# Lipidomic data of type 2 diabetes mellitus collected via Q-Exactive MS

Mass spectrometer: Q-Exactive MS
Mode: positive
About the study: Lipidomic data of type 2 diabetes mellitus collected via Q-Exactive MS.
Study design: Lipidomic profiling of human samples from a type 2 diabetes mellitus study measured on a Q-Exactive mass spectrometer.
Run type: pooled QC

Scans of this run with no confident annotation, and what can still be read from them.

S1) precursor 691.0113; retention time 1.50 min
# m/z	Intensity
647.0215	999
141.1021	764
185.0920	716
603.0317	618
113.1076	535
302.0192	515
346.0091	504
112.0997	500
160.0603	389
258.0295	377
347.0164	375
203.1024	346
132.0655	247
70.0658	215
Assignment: Possibly a dimer of the ion at 346.0091. Fragments with one fitting formula: 132.0655 C5H10NO3+, 113.1076 C6H13N2+, 70.0658 C4H8N+. Often a marker: 70.0658 (proline immonium); isomers are possible. Formula: undetermined. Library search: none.

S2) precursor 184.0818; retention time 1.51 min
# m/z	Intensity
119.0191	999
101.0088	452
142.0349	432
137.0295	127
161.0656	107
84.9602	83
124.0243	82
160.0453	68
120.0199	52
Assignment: Likely magnesium adduct ion: MgC7H14NO3+. Confidence 0.67.

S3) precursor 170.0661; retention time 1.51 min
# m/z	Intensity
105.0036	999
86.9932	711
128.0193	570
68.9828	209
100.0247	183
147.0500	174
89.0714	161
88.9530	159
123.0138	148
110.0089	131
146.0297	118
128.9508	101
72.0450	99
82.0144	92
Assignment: Likely magnesium adduct ion: MgC6H12NO3+. Confidence 0.86.

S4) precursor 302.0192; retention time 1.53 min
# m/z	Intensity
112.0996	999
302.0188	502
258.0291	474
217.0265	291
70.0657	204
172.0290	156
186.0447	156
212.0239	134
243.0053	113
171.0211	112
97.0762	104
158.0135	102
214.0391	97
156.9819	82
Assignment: Likely iron adduct ion: FeC9H14N2O6+. Confidence 0.76.

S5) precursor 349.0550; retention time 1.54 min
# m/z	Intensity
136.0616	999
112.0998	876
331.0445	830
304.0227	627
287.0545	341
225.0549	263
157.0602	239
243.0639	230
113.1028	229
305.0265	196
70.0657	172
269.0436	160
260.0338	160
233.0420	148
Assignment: Losses from the precursor: H2O to 331.0445. Fragments with one fitting formula: 70.0657 C4H8N+. Often a marker: 70.0657 (proline immonium); isomers are possible. Formula: undetermined. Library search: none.

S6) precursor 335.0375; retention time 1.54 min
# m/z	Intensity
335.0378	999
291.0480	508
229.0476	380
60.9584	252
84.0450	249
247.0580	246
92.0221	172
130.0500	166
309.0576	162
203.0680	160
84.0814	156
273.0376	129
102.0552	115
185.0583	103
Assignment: Losses from the precursor: CO2 to 291.0480. Fragments with one fitting formula: 130.0500 C5H8NO3+, 102.0552 C4H8NO2+, 84.0814 C5H10N+, 84.0450 C4H6NO+. Often a marker: 84.0814 (lysine or pipecolate immonium), 84.0450 (glutamate or glutamine fragment); isomers are possible. Formula: undetermined. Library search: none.

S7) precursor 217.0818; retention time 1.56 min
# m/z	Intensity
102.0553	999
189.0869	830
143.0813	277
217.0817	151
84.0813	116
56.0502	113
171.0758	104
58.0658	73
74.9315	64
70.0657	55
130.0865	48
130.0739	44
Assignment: Ion C8H13N2O5+, likely [M+H]+ of C8H12N2O5; structure open. Class: Carboxylic acids and derivatives. Confidence 0.87.
Peak formulas, by exact mass: 217.0817: C8H13N2O5+ (precursor); 189.0869: C7H13N2O4+ (CO lost); 143.0813: C6H11N2O2+ (C2H2O3 lost); 130.0865: C6H12NO2+ (C2HNO3 lost); 102.0553: C4H8NO2+; 84.0813: C5H10N+; 70.0657: C4H8N+; 58.0658: C3H8N+; 56.0502: C3H6N+
Possible structures (probability): 2-[4-(carboxymethyl)-3-oxopiperazin-1-yl]acetic acid, O=C(O)CN1CCN(CC(=O)O)C(=O)C1 as [M+H]+: 0.19; Ethylenediaminetriacetic acid, O=C(O)CNCCN(CC(=O)O)CC(=O)O as [M+H-H2O]+: 0.13; CC(C(=O)O)N1CC(C(=O)O)NCC1=O as [M+H]+ (in silico): 0.03; none of these: 0.65

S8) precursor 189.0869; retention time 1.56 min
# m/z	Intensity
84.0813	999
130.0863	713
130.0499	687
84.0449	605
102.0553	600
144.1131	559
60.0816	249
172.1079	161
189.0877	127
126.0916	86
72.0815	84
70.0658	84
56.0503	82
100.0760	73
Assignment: Ion C7H13N2O4+, likely [M+H]+ of C7H12N2O4; structure open. Class: Carboxylic acids and derivatives. Confidence 0.90.
Peak formulas, by exact mass: 189.0877: C7H13N2O4+ (precursor); 130.0863: C6H12NO2+ (CHNO2 lost); 130.0499: C5H8NO3+ (C2H5NO lost); 102.0553: C4H8NO2+ (C3H5NO2 lost); 100.0760: C5H10NO+ (C2H3NO3 lost); 84.0813: C5H10N+; 84.0449: C4H6NO+; 72.0815: C4H10N+; 70.0658: C4H8N+; 60.0816: C3H10N+; 56.0503: C3H6N+
Possible structures for C7H12N2O4 [M+H]+ (probability): Aceglutamide, CC(=O)NC(CCC(N)=O)C(=O)O: 0.08; 2-(methyliminomethylamino)pentanedioic acid, CN=CNC(CCC(=O)O)C(=O)O: 0.03; none of these: 0.89

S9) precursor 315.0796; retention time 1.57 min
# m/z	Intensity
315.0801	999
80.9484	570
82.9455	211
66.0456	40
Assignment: Tentative composition C10H16N2NaO8+. A better scan would help confirm this.

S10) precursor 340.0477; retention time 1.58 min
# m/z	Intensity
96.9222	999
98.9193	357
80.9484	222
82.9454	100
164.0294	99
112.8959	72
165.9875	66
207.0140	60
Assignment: Likely inorganic or metal-containing ion. Confidence 0.65.

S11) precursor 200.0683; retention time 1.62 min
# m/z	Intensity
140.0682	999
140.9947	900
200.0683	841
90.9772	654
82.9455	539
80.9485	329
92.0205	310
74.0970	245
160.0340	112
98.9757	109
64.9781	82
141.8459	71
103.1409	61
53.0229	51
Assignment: Composition C7H15KNO3+; not identified further. Another ion of the same compound would help confirm this.

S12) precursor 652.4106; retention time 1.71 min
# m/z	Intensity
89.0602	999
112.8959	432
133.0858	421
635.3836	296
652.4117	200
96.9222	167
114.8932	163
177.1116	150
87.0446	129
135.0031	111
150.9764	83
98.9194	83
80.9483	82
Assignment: Likely HO-PEG14-OH, OCCOCCOCCOCCOCCOCCOCCOCCOCCOCCOCCOCCOCCOCCO (C28H58O15, [M+NH4]+). Class: Organooxygen compounds. Confidence 0.82.
Peak formulas, by exact mass: 652.4117: C28H62NO15+ (precursor); 133.0858: C6H13O3+ from *CCOCCOCCO; 89.0602: C4H9O2+ from *CCOCCO; 87.0446: C4H7O2+
Possible structures for C28H58O15 [M+NH4]+ (probability): HO-PEG14-OH, OCCOCCOCCOCCOCCOCCOCCOCCOCCOCCOCCOCCOCCOCCO: 0.82; none of these: 0.18

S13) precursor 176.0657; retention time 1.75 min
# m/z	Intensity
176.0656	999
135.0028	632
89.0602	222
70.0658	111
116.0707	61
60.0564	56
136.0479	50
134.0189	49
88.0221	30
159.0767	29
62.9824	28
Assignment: Formula: undetermined. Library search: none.

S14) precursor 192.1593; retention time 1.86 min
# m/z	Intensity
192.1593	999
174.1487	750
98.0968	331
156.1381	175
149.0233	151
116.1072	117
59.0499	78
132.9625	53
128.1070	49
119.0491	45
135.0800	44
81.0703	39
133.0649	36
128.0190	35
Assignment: Likely Triisopropanolamine, CC(O)CN(CC(C)O)CC(C)O (C9H21NO3, [M+H]+). Class: Organonitrogen compounds. Confidence 0.84.
Peak formulas, by exact mass: 192.1593: C9H22NO3+ (precursor); 174.1487: C9H20NO2+ (H2O lost); 156.1381: C9H18NO+ (2 H2O lost); 128.1070: C7H14NO+ (C2H8O2 lost); 116.1072: C6H14NO+ (C3H8O2 lost); 98.0968: C6H12N+ (C3H10O3 lost); 81.0703: C6H9+; 59.0499: C3H7O+
Possible structures for C9H21NO3 [M+H]+ (probability): Triisopropanolamine, CC(O)CN(CC(C)O)CC(C)O: 0.84; none of these: 0.16

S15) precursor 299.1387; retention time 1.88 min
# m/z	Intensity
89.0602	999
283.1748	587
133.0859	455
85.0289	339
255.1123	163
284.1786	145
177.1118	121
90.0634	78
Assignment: Tentative composition C17H19N2O3+. A better scan would help confirm this. Confidence 0.72.
Peak formulas, by exact mass: 85.0289: C4H5O2+

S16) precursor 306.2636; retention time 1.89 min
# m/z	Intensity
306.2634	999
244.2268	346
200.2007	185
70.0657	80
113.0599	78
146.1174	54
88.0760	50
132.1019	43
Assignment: Composition C16H36NO4+; not identified further. Confidence 0.99.
Peak formulas, by exact mass: 306.2634: C16H36NO4+ (precursor); 200.2007: C12H26NO+; 146.1174: C7H16NO2+; 132.1019: C6H14NO2+; 113.0599: C6H9O2+; 88.0760: C4H10NO+; 70.0657: C4H8N+

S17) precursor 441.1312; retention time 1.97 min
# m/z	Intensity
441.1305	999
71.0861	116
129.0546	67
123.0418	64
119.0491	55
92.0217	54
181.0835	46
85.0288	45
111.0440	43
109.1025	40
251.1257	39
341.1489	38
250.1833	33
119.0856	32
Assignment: Fragments with one fitting formula: 129.0546 C6H9O3+, 119.0856 C9H11+, 119.0491 C8H7O+, 111.0440 C6H7O2+, 85.0288 C4H5O2+, 71.0861 C5H11+. Formula: undetermined. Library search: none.

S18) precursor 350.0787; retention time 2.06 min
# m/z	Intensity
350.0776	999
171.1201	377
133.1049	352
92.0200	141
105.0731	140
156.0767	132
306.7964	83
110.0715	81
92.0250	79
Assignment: Composition C18H17KNO4+; not identified further. Another ion of the same compound would help confirm this.

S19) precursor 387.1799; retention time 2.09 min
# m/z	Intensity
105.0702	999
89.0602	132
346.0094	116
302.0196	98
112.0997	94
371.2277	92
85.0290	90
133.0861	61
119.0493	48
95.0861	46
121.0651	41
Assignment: Ion C22H27O6+, likely [M+H]+ of C22H26O6; structure open. Confidence 0.84.
Peak formulas, by exact mass: 121.0651: C8H9O+; 119.0493: C8H7O+; 105.0702: C8H9+; 95.0861: C7H11+; 85.0290: C4H5O2+
Possible structures for C22H26O6 [M+H]+ (probability): Cc1ccc(C2OC3COC(c4ccc(C)cc4)OC3C(C(O)CO)O2)cc1: 0.45; CC1(c2ccccc2)OC2COC(C)(c3ccccc3)OC2C(C(O)CO)O1: 0.06; Cc1ccc(COC2OC3COC(c4ccc(C)cc4)OC3C(O)C2O)cc1: 0.06; Cc1ccc(C2OCC(C3OC(c4ccc(C)cc4)OC3C(O)CO)O2)cc1: 0.05; Tofogliflozin, CCc1ccc(Cc2ccc3c(c2)C2(OC3)OC(CO)C(O)C(O)C2O)cc1: 0.04; none of these: 0.34

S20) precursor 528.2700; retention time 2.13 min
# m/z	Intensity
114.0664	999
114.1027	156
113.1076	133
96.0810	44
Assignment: Fragments with one fitting formula: 114.1027 C5H12N3+, 114.0664 C4H8N3O+, 113.1076 C6H13N2+. Candidate ion formulas, none certain: C28H38N3O7+ (91% of fragment height). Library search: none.

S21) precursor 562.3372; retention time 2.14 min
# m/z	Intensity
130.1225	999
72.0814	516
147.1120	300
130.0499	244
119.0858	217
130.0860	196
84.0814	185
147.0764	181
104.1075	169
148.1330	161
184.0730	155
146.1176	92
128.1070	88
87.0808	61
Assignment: Fragments with one fitting formula: 147.0764 C5H11N2O3+, 146.1176 C7H16NO2+, 130.1225 C7H16NO+, 130.0499 C5H8NO3+, 128.1070 C7H14NO+, 119.0858 C9H11+, 104.1075 C5H14NO+, 87.0808 C5H11O+, 84.0814 C5H10N+, 72.0814 C4H10N+. Often a marker: 104.1075 (choline), 84.0814 (lysine or pipecolate immonium); isomers are possible. Formula: undetermined. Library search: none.

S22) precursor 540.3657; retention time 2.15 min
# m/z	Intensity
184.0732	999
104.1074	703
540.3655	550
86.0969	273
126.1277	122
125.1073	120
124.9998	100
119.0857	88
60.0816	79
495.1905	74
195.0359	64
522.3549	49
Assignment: Ion C26H55NO8P+, likely [M+H]+ of C26H54NO8P; structure open. Class: Glycerophospholipids. Confidence 0.92.
Peak formulas, by exact mass: 540.3655: C26H55NO8P+ (precursor); 184.0732: C5H15NO4P+; 126.1277: C8H16N+; 124.9998: C2H6O4P+; 119.0857: C9H11+; 104.1074: C5H14NO+; 86.0969: C5H12N+; 60.0816: C3H10N+

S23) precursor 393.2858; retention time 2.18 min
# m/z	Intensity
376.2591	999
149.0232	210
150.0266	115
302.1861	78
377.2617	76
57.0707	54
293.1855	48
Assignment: Tentative composition C21H37N4O3+.

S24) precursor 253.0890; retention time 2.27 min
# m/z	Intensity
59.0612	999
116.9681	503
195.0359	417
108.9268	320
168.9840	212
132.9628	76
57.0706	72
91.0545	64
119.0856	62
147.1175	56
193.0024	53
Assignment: Fragments with one fitting formula: 147.1175 C11H15+, 119.0856 C9H11+, 91.0545 C7H7+. Formula: undetermined. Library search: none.

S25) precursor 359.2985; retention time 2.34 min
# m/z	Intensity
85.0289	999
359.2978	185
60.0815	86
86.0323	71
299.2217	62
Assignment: Composition C20H40NO4+; not identified further. Class: Fatty Acyls. The selected precursor is its M+1 isotope peak. Confidence 0.97.

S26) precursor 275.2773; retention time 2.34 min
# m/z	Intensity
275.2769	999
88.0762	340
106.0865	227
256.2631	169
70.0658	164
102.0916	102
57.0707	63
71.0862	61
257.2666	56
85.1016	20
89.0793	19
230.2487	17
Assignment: Fragments with one fitting formula: 71.0862 C5H11+, 70.0658 C4H8N+. Often a marker: 70.0658 (proline immonium); isomers are possible. Formula: undetermined. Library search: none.

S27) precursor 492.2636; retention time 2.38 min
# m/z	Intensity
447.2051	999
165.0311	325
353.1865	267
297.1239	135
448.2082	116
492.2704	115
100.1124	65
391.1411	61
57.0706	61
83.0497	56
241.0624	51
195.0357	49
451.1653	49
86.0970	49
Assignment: Fragments with one fitting formula: 100.1124 C6H14N+, 83.0497 C5H7O+. Formula: undetermined. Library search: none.

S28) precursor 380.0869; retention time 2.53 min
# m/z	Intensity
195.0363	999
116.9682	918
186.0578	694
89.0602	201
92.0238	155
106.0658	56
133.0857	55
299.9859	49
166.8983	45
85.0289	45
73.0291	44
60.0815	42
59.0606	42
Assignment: Fragments with one fitting formula: 106.0658 C7H8N+, 89.0602 C4H9O2+. Often a marker: 89.0602 (polyethylene glycol unit); isomers are possible. Formula: undetermined. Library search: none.

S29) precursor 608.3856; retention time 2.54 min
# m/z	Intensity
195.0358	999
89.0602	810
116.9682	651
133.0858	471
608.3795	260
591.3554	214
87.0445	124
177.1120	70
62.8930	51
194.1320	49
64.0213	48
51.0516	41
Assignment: Tentative composition C26H58NO14+.
